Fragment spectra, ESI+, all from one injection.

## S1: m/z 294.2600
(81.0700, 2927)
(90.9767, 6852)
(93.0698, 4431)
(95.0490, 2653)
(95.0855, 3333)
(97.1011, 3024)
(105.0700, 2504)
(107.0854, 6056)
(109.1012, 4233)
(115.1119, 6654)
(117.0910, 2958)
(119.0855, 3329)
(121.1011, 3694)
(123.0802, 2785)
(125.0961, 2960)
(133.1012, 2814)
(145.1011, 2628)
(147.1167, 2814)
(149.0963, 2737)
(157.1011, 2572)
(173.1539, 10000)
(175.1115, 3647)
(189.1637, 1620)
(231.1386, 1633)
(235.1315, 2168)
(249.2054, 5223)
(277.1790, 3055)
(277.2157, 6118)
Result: By mass alone: 93.0698 C7H9+, 81.0700 C6H9+. Eluted at 8.2 min.

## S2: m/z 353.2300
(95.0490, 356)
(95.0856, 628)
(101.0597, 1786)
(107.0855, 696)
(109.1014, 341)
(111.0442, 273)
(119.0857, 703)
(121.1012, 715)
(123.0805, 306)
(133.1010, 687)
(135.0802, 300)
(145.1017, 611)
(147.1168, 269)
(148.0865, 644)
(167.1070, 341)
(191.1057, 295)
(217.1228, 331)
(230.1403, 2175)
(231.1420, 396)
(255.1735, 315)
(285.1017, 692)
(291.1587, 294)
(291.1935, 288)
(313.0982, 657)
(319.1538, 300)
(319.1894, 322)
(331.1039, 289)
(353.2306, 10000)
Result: Best ion formula, uncertain: C20H33O5+. A better scan would help confirm this. Eluted at 8.2 min.
Peaks: 95.0490 C6H7O+; 95.0856 C7H11+; 101.0597 C5H9O2+; 107.0855 C8H11+; 109.1014 C8H13+; 111.0442 C6H7O2+; 119.0857 C9H11+; 121.1012 C9H13+; 123.0805 C8H11O+; 133.1010 C10H13+; 135.0802 C9H11O+; 145.1017 C11H13+; 147.1168 C11H15+; 167.1070 C10H15O2+ (loss of C10H18O3); 191.1057 C12H15O2+ (loss of C8H18O3); 255.1735 C18H23O+ (loss of C2H10O4); 291.1587 C17H23O4+ (loss of C3H10O); 291.1935 C18H27O3+ (loss of C2H6O2); 319.1894 C19H27O4+ (loss of CH6O); 353.2306 C20H33O5+ precursor

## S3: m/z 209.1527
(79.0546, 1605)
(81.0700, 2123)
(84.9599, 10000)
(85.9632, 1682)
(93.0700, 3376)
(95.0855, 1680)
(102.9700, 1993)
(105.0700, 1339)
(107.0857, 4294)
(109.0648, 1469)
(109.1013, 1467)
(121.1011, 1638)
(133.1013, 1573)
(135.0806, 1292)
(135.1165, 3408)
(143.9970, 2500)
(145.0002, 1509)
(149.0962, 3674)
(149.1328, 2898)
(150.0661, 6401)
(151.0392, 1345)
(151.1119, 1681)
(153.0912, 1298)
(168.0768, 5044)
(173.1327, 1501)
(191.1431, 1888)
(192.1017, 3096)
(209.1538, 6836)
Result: The ion is C13H21O2+. Eluted at 8.3 min.
Peaks: 79.0546 C6H7+ (loss of C7H14O2); 81.0700 C6H9+ (loss of C7H12O2); 93.0700 C7H9+ (loss of C6H12O2); 95.0855 C7H11+ (loss of C6H10O2); 105.0700 C8H9+ (loss of C5H12O2); 107.0857 C8H11+ (loss of C5H10O2); 109.0648 C7H9O+ (loss of C6H12O); 109.1013 C8H13+ (loss of C5H8O2); 121.1011 C9H13+ (loss of C4H8O2); 133.1013 C10H13+ (loss of C3H8O2); 135.0806 C9H11O+ (loss of C4H10O); 135.1165 C10H15+ (loss of C3H6O2); 149.0962 C10H13O+ (loss of C3H8O); 149.1328 C11H17+ (loss of C2H4O2); 151.1119 C10H15O+ (loss of C3H6O); 153.0912 C9H13O2+ (loss of C4H8); 173.1327 C13H17+ (loss of 2 H2O); 191.1431 C13H19O+ (loss of H2O); 209.1538 C13H21O2+ precursor

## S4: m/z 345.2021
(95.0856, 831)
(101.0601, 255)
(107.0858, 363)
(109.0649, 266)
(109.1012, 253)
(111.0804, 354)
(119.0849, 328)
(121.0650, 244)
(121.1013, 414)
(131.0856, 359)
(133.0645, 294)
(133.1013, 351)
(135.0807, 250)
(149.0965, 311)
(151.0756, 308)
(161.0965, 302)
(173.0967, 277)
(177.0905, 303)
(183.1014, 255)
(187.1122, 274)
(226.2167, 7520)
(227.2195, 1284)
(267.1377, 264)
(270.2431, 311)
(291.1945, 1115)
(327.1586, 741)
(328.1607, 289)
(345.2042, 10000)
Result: By mass alone: 121.1013 C9H13+, 95.0856 C7H11+. Tentative formulas, best first: C16H29N2O6+, score 0.10. Eluted at 8.3 min.

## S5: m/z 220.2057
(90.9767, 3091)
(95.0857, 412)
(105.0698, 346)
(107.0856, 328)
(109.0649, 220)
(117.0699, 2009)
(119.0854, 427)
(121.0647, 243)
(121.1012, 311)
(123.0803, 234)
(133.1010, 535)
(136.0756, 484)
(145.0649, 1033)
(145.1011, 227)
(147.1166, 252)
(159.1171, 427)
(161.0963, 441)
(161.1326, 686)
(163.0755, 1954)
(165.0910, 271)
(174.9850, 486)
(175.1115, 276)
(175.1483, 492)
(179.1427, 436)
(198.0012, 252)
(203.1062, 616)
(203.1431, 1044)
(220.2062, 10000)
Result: Best ion formula, uncertain: C15H26N+. Eluted at 8.3 min.

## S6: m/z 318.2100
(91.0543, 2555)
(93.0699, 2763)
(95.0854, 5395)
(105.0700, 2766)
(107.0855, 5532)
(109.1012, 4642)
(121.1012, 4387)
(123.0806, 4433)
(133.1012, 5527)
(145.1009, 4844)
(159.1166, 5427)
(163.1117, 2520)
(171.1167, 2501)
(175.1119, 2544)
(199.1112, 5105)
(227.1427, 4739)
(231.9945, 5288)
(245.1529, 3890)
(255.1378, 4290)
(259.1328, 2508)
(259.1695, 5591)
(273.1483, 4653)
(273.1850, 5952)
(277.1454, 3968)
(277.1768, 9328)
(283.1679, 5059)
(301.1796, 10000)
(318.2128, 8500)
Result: By mass alone: 109.1012 C8H13+, 107.0855 C8H11+, 105.0700 C8H9+, 95.0854 C7H11+, 93.0699 C7H9+, 91.0543 C7H7+. Often a marker: 91.0543 (benzyl or tropylium); isomers are possible. Eluted at 8.3 min.

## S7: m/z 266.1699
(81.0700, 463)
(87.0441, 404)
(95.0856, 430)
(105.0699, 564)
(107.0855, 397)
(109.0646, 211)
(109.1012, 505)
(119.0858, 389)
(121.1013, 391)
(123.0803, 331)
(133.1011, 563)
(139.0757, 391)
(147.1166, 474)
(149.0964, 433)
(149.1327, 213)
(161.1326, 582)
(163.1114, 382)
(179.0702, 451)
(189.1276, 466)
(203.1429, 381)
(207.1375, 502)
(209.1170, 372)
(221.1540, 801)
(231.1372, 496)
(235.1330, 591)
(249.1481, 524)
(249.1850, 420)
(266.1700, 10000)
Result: By mass alone: 161.1326 C12H17+, 149.1327 C11H17+, 147.1166 C11H15+, 133.1011 C10H13+, 121.1013 C9H13+, 119.0858 C9H11+, 109.1012 C8H13+, 107.0855 C8H11+, 105.0699 C8H9+, 95.0856 C7H11+, 87.0441 C4H7O2+, 81.0700 C6H9+. Eluted at 8.3 min.

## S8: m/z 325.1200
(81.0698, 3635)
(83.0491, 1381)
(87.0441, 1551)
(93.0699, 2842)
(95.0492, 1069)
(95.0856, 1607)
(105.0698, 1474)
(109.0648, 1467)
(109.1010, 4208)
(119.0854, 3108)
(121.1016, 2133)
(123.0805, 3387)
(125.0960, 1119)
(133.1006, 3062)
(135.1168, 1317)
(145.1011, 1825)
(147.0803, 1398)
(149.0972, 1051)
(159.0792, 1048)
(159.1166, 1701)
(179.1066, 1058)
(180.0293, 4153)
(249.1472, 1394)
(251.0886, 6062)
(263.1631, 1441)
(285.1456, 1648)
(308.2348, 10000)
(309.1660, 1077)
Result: By mass alone: 159.1166 C12H15+, 149.0972 C10H13O+, 145.1011 C11H13+, 135.1168 C10H15+, 121.1016 C9H13+, 119.0854 C9H11+, 109.1010 C8H13+, 105.0698 C8H9+, 95.0856 C7H11+, 93.0699 C7H9+, 87.0441 C4H7O2+, 81.0698 C6H9+. Eluted at 8.4 min.

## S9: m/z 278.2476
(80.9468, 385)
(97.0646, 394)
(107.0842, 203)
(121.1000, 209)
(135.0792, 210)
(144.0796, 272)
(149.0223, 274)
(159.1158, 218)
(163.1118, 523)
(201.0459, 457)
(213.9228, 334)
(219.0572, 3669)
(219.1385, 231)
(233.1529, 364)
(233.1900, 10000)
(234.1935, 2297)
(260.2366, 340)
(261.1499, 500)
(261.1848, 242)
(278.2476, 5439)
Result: Best ion formula, uncertain: C18H32NO+. Eluted at 8.4 min.
Peaks: 163.1118 C11H15O+ (loss of C7H17N); 233.1900 C16H25O+ (loss of C2H7N); 278.2476 C18H32NO+ precursor

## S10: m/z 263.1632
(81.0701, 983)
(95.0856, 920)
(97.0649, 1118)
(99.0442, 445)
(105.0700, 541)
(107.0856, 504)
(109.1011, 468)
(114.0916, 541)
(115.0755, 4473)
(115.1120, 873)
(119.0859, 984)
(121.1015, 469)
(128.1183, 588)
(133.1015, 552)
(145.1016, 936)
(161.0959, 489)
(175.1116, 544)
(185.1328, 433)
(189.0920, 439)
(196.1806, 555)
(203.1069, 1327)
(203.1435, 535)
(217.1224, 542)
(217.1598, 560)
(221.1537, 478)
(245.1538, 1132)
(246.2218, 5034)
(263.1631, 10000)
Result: Ion C16H23O3+, likely [M+H]+ of C16H22O3; structure open. Eluted at 8.4 min.
Peaks: 81.0701 C6H9+ (loss of C10H14O3); 95.0856 C7H11+ (loss of C9H12O3); 97.0649 C6H9O+ (loss of C10H14O2); 99.0442 C5H7O2+ (loss of C11H16O); 105.0700 C8H9+ (loss of C8H14O3); 107.0856 C8H11+ (loss of C8H12O3); 109.1011 C8H13+ (loss of C8H10O3); 115.0755 C6H11O2+ (loss of C10H12O); 115.1120 C7H15O+ (loss of C9H8O2); 119.0859 C9H11+ (loss of C7H12O3); 121.1015 C9H13+ (loss of C7H10O3); 133.1015 C10H13+ (loss of C6H10O3); 145.1016 C11H13+ (loss of C5H10O3); 161.0959 C11H13O+ (loss of C5H10O2); 175.1116 C12H15O+ (loss of C4H8O2); 185.1328 C14H17+ (loss of C2H6O3); 189.0920 C12H13O2+ (loss of C4H10O); 203.1069 C13H15O2+ (loss of C3H8O); 203.1435 C14H19O+ (loss of C2H4O2); 217.1224 C14H17O2+ (loss of C2H6O); 217.1598 C15H21O+ (loss of CH2O2); 221.1537 C14H21O2+ (loss of C2H2O); 245.1538 C16H21O2+ (loss of H2O); 263.1631 C16H23O3+ precursor

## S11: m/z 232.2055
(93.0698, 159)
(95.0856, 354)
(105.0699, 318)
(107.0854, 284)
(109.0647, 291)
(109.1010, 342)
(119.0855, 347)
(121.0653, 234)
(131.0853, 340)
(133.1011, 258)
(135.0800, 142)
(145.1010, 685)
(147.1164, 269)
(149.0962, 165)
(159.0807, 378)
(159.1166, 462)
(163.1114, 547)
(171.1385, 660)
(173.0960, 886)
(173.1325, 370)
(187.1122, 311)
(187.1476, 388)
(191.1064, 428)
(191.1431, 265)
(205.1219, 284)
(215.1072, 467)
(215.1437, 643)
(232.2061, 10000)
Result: Precursor loses C2H7N to 187.1476, C3H9N to 173.1325. By mass alone: 173.1325 C13H17+, 159.1166 C12H15+, 147.1164 C11H15+, 145.1010 C11H13+, 133.1011 C10H13+, 131.0853 C10H11+, 119.0855 C9H11+, 109.1010 C8H13+, 107.0854 C8H11+, 105.0699 C8H9+, 95.0856 C7H11+, 93.0698 C7H9+. Eluted at 8.4 min.

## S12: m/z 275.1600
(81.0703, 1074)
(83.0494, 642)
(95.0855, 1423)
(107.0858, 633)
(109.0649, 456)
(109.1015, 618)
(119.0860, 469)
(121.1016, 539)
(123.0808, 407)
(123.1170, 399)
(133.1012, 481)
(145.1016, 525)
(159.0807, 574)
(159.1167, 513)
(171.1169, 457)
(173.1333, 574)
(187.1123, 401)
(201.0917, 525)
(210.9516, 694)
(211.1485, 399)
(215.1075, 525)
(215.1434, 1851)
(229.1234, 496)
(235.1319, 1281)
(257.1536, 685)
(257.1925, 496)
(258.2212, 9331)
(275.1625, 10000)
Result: By mass alone: 173.1333 C13H17+, 145.1016 C11H13+, 133.1012 C10H13+, 121.1016 C9H13+, 119.0860 C9H11+, 109.1015 C8H13+, 107.0858 C8H11+, 95.0855 C7H11+, 81.0703 C6H9+. Eluted at 8.4 min.

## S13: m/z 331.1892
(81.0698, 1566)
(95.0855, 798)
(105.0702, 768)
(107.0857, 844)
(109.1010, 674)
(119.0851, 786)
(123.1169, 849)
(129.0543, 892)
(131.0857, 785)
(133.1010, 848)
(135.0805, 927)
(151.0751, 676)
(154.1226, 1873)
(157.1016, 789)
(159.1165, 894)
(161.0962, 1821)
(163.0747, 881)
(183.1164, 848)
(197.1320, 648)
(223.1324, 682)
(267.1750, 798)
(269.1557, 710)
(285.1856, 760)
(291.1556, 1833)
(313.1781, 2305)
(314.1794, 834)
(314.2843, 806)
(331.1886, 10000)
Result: The ion is C20H27O4+. A better scan would help confirm this. Eluted at 8.4 min.
Peaks: 81.0698 C6H9+; 95.0855 C7H11+; 105.0702 C8H9+; 107.0857 C8H11+; 109.1010 C8H13+; 119.0851 C9H11+; 123.1169 C9H15+; 129.0543 C6H9O3+; 131.0857 C10H11+; 133.1010 C10H13+ (loss of C10H14O4); 135.0805 C9H11O+ (loss of C11H16O3); 151.0751 C9H11O2+ (loss of C11H16O2); 157.1016 C12H13+ (loss of C8H14O4); 159.1165 C12H15+ (loss of C8H12O4); 161.0962 C11H13O+ (loss of C9H14O3); 163.0747 C10H11O2+ (loss of C10H16O2); 183.1164 C14H15+ (loss of C6H12O4); 197.1320 C15H17+ (loss of C5H10O4); 223.1324 C13H19O3+ (loss of C7H8O); 267.1750 C19H23O+ (loss of CH2O2 + H2O); 269.1557 C18H21O2+ (loss of C2H6O2); 285.1856 C19H25O2+ (loss of CH2O2); 313.1781 C20H25O3+ (loss of H2O); 331.1886 C20H27O4+ precursor

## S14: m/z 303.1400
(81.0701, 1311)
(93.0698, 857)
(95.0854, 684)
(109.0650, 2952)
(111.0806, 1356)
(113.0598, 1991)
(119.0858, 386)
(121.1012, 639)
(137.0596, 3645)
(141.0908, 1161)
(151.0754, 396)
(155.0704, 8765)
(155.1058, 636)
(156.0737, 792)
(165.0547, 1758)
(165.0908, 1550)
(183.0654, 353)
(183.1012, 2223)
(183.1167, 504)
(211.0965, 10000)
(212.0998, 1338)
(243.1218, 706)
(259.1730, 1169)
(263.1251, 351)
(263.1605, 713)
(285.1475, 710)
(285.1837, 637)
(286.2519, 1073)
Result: By mass alone: 121.1012 C9H13+, 95.0854 C7H11+, 93.0698 C7H9+, 81.0701 C6H9+. Eluted at 8.4 min.

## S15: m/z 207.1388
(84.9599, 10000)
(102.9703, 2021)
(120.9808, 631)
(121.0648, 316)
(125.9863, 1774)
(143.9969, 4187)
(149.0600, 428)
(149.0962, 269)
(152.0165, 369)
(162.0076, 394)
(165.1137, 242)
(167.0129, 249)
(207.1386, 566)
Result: Best ion formula, uncertain: C13H19O2+. The call may need more than this one scan. Some main peaks are unassigned, so the spectrum may be mixed. Eluted at 8.4 min.

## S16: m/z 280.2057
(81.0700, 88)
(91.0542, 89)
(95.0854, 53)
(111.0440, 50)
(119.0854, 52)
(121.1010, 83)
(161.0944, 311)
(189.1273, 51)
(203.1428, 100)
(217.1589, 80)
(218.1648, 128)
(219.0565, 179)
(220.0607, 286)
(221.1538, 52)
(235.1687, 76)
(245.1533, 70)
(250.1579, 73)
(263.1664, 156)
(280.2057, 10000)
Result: By mass alone: 121.1010 C9H13+, 119.0854 C9H11+, 95.0854 C7H11+, 91.0542 C7H7+, 81.0700 C6H9+. Often a marker: 91.0542 (benzyl or tropylium); isomers are possible. Eluted at 8.4 min.

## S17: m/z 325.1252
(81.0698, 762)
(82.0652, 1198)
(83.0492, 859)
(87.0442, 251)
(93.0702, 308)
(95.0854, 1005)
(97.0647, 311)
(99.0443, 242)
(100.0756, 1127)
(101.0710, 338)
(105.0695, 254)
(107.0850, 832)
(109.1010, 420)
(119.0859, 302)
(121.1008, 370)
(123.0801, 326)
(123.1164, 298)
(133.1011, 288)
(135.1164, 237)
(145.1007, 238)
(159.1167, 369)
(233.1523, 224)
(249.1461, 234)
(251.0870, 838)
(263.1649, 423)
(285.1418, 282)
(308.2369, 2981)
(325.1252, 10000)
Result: The ion is C14H22NaO7+. Another ion of the same compound would help confirm this. Eluted at 8.5 min.

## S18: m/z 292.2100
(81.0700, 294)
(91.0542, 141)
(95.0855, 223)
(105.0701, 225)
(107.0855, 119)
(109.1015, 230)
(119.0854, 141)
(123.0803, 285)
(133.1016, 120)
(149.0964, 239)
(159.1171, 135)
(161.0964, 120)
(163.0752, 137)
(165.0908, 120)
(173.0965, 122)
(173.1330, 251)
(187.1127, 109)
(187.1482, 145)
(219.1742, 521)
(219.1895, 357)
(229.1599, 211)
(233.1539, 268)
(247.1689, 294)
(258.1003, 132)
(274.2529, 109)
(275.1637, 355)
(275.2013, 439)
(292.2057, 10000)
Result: By mass alone: 173.1330 C13H17+, 159.1171 C12H15+, 133.1016 C10H13+, 119.0854 C9H11+, 109.1015 C8H13+, 107.0855 C8H11+, 105.0701 C8H9+, 95.0855 C7H11+, 91.0542 C7H7+, 81.0700 C6H9+. Often a marker: 91.0542 (benzyl or tropylium); isomers are possible. Eluted at 8.5 min.

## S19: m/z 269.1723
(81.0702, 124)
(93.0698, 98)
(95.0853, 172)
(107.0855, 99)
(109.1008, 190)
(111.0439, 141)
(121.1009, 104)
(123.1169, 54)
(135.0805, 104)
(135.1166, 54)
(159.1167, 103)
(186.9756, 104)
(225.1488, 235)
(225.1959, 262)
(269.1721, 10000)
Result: Unknown. Eluted at 8.5 min.

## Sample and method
Source given for the study: environmental samples
Mass spectrometer: Q Exactive
Study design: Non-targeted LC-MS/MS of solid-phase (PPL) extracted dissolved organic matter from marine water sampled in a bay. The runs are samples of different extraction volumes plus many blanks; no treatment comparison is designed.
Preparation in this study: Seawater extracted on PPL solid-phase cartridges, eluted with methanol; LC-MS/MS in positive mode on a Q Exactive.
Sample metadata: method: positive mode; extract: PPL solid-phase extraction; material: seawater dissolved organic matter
Dataset: Marine DOM Hawaii K-Bay Survey
Keywords: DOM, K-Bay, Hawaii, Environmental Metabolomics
